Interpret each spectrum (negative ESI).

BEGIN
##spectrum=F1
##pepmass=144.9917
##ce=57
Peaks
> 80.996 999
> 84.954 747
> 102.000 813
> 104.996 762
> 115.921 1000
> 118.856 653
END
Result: Ion formula probably C3HF4O2-. Much of the strong signal is not assigned to this ion. tR 5.7 min.

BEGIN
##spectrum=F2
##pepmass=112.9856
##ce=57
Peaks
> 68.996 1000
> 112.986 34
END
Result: Tentatively Trifluoroacetic acid, O=C(O)C(F)(F)F (C2HF3O2, [M-H]-). Likely class: Carboxylic acids and derivatives. A better scan would help confirm this. Estimated probability 0.51. tR 5.7 min.
Structure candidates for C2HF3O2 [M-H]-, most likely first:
- Trifluoroacetic acid, O=C(O)C(F)(F)F (0.51)
- 2,2-difluoro-2-hydroxyacetyl fluoride, O=C(F)C(O)(F)F (0.08)
- 3,3,4-trifluorodioxetane, FC1OOC1(F)F (0.03)
- something else (0.38)
Peak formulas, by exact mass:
- 68.996: CF3- (loss of CO2)
- 112.986: C2F3O2- precursor

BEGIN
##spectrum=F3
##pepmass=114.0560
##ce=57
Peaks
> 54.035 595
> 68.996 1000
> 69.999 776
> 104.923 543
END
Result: Ion formula C5H8NO2-; adduct and structure open. Much of the strong signal is not assigned to this ion. tR 5.7 min.

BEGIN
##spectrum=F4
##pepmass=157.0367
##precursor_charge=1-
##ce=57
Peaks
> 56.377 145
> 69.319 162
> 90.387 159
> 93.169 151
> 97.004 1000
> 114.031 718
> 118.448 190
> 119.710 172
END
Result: Best structure, with high confidence: Allantoin, NC(=O)NC1N=C(O)N=C1O (C4H6N4O3, [M-H]-). Estimated probability 0.96. tR 5.7 min.
Structure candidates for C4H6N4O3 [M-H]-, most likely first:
- Allantoin, NC(=O)NC1N=C(O)N=C1O (0.96)
- something else (0.04)
Peak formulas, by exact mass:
- 97.004: C3HN2O2- (loss of CH4N2O)
- 114.031: C3H4N3O2- (loss of HNCO)

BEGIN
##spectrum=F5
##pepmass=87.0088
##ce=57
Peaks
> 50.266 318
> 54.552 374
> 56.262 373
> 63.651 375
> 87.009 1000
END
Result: Ion formula C3H3O3-; adduct and structure open. A better scan would help confirm this. Much of the strong signal is not assigned to this ion. tR 5.8 min.

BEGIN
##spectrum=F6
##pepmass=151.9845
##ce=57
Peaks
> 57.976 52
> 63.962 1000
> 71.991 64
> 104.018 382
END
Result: Likely formula C3H7NO2S2 ([M-H]-, ion C3H6NO2S2-). Estimated probability 0.79. tR 5.8 min.
Structure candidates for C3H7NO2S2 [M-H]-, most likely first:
- dimethylamino(sulfanylidene)methanesulfinic acid, CN(C)C(=S)S(=O)O (0.41)
- something else (0.59)
Peak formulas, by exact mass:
- 57.976: CNS- (loss of C2H6O2S)
- 71.991: C2H2NS- (loss of CH4O2S)
- 104.018: C3H6NOS- (loss of OS)

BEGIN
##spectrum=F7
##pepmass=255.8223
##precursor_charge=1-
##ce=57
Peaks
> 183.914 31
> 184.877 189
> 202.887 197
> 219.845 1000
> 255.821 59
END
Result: Reads as inorganic or metal-containing ion. Estimated probability 0.80. tR 5.8 min.

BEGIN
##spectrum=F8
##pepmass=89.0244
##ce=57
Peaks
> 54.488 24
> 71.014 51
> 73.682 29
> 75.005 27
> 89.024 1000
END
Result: Ion formula C3H5O3-; adduct and structure open. May be an in-source fragment. tR 5.8 min.

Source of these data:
Species: Homo sapiens; Rickettsia parkeri
Mass spectrometer: Thermo Q Exactive HF hybrid Orbitrap
Strain: A549
Treatment: Rickettsia parkeri infection
Time: 4 days
Material: A549 cells
Run details: genotype: Rickettsia parkeri & human
Project: Evolutionary genomics identifies host-directed therapeutics to treat intracellular bacterial infections
Repository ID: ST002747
